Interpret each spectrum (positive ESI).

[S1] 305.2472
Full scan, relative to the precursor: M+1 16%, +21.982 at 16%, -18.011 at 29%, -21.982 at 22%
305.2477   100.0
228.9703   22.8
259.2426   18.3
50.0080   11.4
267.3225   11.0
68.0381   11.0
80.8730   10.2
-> Ion formula probably C20H33O2+. Elutes at 296 s. Collision energy 23.

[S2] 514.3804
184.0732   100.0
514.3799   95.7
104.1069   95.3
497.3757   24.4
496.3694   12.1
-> Precursor loses H2O to 496.3694. Elutes at 294 s. Collision energy 23.

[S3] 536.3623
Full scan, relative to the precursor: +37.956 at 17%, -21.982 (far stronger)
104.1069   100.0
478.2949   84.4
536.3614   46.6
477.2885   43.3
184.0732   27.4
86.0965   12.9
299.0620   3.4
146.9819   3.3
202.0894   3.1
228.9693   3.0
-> Precursor loses C3H9N to 477.2885. Elutes at 292 s. Collision energy 23.

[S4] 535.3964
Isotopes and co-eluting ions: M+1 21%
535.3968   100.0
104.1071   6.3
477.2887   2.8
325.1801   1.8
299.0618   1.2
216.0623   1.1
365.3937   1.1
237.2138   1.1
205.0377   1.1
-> Ion formula probably C30H56NaO6+. This scan alone may not settle the call. Elutes at 294 s. Collision energy 23.

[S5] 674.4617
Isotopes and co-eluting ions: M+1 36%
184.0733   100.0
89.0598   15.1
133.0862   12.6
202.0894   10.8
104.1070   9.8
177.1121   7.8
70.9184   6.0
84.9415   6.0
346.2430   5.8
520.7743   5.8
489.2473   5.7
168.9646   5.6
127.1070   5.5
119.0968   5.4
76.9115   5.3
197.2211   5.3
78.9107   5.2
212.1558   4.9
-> Unassigned. Elutes at 299 s. Collision energy 23.

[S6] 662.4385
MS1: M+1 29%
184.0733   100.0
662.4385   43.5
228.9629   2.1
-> Likely formula C34H66NO10P ([M+H-H2O]+, ion C34H65NO9P+). This scan alone may not settle the call. Elutes at 293 s. Collision energy 23.
Peak formulas, by exact mass: 184.0733 C5H15NO4P+; 662.4385 precursor

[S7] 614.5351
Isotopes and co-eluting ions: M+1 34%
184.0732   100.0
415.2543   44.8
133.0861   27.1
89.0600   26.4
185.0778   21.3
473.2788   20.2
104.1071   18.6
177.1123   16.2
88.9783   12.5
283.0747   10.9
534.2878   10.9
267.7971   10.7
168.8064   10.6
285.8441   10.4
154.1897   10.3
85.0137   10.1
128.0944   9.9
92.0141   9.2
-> Unknown. Elutes at 293 s. Collision energy 23.

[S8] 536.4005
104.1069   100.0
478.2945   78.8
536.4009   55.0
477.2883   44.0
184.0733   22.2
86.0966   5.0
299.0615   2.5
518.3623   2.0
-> Ion formula probably C30H56NaO6+. The selected precursor is its M+1 isotope peak. The spectrum may be mixed. Elutes at 296 s. Collision energy 23.

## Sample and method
Species: Homo sapiens
Instrument: Thermo Orbitrap Exploris 240
Treatment: mock infection
Strain: HFF-hTERT fibroblasts
Time: 72 hours post infection
Material: cultured fibroblast cells
Sample: sample source: Primary human fibroblast cells (HFF); infection status: Uninfected
Dataset: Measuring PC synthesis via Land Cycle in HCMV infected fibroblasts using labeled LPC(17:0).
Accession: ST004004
